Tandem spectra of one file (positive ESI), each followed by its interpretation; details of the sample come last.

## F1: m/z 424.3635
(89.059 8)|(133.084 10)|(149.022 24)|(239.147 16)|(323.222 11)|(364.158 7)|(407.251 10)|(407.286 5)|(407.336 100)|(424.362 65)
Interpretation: [M+NH4]+ of C22H46O6; probably Laureth-5, CCCCCCCCCCCCOCCOCCOCCOCCOCCO or a near isomer. Likely class: Organooxygen compounds. A better scan would help confirm this. RT 1.9 min.
Fragment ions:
m/z 424.362 precursor
m/z 407.336 C22H47O6+ (loss of NH3)
m/z 239.147 C10H23O6+
Candidates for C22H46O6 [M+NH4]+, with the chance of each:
Laureth-5, CCCCCCCCCCCCOCCOCCOCCOCCOCCO, p=0.72
CCCCCCCC(C)CCCOCCOCCOCCOCCOCCO, p=0.03
CCCCCCCCCC(C)COCCOCCOCCOCCOCCO, p=0.03
CCCCCCCCC(C)CCOCCOCCOCCOCCOCCO, p=0.03
other, p=0.19

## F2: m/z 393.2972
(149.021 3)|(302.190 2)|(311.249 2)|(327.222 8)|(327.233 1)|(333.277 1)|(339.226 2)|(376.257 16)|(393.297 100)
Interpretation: Ion formula C22H42NaO4+; adduct and structure open. Another ion of the same compound would help confirm this. RT 2.5 min.

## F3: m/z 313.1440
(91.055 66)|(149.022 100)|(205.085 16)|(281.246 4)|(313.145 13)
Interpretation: Tentatively Benzyl butyl phthalate, CCCCOC(=O)c1ccccc1C(=O)OCc1ccccc1 or a related isomer (C19H20O4, [M+H]+). Likely class: Benzene and substituted derivatives. RT 2.3 min.
Fragment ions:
m/z 313.145 precursor
m/z 205.085 C12H13O3+
m/z 149.022 C8H5O3+
m/z 91.055 C7H7+
Candidates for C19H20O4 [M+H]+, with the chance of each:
Benzyl butyl phthalate, CCCCOC(=O)c1ccccc1C(=O)OCc1ccccc1, p=0.51
other, p=0.49

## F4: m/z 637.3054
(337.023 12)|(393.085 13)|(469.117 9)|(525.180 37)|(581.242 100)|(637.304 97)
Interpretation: Ion formula probably C33H51O8P2+. Another ion of the same compound would help confirm this. RT 2.5 min.
Fragment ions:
m/z 637.304 precursor
m/z 581.242 C29H43O8P2+ (loss of C4H8)
m/z 525.180 C25H35O8P2+
m/z 469.117 C21H27O8P2+
m/z 393.085 C15H23O8P2+

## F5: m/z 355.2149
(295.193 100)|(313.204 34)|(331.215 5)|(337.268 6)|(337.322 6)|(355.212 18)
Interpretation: Losses from the precursor: C2H2O to 313.204, C2H4O2 to 295.193. RT 2.3 min.

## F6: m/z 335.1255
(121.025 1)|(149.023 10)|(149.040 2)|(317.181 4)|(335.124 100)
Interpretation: Ion formula probably C19H20NaO4+. A better scan would help confirm this. RT 2.4 min.
Fragment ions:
m/z 335.124 precursor
m/z 149.023 C8H5O3+
m/z 121.025 C5H6NaO2+

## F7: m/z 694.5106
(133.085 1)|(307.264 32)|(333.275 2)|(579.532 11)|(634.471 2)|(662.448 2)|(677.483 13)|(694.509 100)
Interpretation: Ion formula probably C36H72NO11+. RT 2.3 min.
Fragment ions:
m/z 694.509 precursor
m/z 677.483 C36H69O11+ (loss of NH3)
m/z 333.275 C22H37O2+
m/z 307.264 C20H35O2+
m/z 133.085 C6H13O3+
Candidates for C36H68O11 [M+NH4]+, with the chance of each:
CCCCCC=CCC=CCCCCCCCC(=O)OCCOCCOCCOCCOCCOCCOCCOCCOCCO (in silico), p=0.20
other, p=0.80

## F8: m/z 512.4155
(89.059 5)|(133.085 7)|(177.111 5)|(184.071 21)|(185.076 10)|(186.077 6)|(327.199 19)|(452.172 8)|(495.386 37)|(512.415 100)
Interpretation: Losses from the precursor: NH3 to 495.386. Fragments with one fitting formula: 89.059 C4H9O2+. RT 1.7 min.

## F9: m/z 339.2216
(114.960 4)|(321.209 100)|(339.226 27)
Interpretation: Tentative formulas, best first: C17H31N4OS+ 0.09. Losses from the precursor: H2O to 321.209. RT 2.4 min.

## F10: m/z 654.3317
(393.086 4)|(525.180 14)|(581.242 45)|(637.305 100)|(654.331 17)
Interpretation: Ion formula probably C33H54NO8P2+. RT 2.5 min.
Fragment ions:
m/z 654.331 precursor
m/z 637.305 C33H51O8P2+ (loss of NH3)
m/z 581.242 C29H43O8P2+ (loss of C4H11N)
m/z 525.180 C25H35O8P2+
Candidates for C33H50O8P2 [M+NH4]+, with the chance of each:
CC(C)(C)c1ccc(OP2(=O)OCC3(CO2)COP(=O)(Oc2ccc(C(C)(C)C)cc2C(C)(C)C)OC3)c(C(C)(C)C)c1, p=0.38
other, p=0.62

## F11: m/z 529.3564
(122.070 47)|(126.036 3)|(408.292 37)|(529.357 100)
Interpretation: Ion C30H49N4O2S+, likely [M]+ of C30H49N4O2S; structure open. Likely class: Diazines. RT 2.4 min.
Fragment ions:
m/z 529.357 precursor
m/z 408.292 C24H42NO2S+
m/z 126.036 C6H8NS+
m/z 122.070 C6H8N3+
Candidates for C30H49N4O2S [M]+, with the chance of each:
CCCCCCCCC=CCCCCCCCC(=O)OCCc1sc[n+](Cc2cnc(C)nc2N)c1C (in silico), p=0.14
other, p=0.86

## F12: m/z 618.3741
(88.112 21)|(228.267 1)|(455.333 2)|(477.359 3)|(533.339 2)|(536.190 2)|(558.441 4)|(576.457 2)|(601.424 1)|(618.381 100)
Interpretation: Tentative formulas, best first: C31H57NO9P+ 0.88. If right, neutral C31H56NO9P, [M+H]+. Assuming C31H57NO9P+: fragment formulas: 455.333 C26H47O6+, 228.267 C15H34N+, 88.112 C5H14N+. RT 2.2 min.

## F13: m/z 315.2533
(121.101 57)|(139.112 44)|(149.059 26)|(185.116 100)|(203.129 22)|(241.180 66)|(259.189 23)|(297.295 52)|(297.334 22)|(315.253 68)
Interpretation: Tentatively Dibutyl sebacate, CCCCOC(=O)CCCCCCCCC(=O)OCCCC (C18H34O4, [M+H]+). Likely class: Fatty Acyls. RT 2.4 min.
Fragment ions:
m/z 315.253 precursor
m/z 259.189 C14H27O4+ (loss of C4H8)
m/z 241.180 C14H25O3+ (loss of C4H10O)
m/z 185.116 C10H17O3+
m/z 139.112 C9H15O+
m/z 121.101 C9H13+
Candidates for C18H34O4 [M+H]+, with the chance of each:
Dibutyl sebacate, CCCCOC(=O)CCCCCCCCC(=O)OCCCC, p=0.58
10-octoxy-10-oxodecanoic acid, CCCCCCCCOC(=O)CCCCCCCCC(=O)O, p=0.04
other, p=0.38

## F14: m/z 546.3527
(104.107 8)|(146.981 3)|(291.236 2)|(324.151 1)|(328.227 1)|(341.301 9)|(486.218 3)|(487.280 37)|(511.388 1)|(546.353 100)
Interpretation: Likely the lipid LPC 18:0 (C26H54NO7P, [M+Na]+). RT 2.5 min.
Fragment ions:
m/z 546.353 precursor
m/z 487.280 C23H45NaO7P+ (loss of C3H9N)
m/z 146.981 C2H5NaO4P+
m/z 104.107 C5H14NO+

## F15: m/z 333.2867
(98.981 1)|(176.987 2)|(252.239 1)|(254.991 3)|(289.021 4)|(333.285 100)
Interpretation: Ion formula probably C19H38N2NaO+. Another ion of the same compound would help confirm this. RT 2.5 min.

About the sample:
Organism: Homo sapiens
Sample metadata: time: 24 h; treatment: oleic acid; method: QTOF positive mode; material: cells; strain: Huh7 Lok cell line; medium: delipidated serum DMEM; genotype: non-target control; dose: 200 uM
Dataset: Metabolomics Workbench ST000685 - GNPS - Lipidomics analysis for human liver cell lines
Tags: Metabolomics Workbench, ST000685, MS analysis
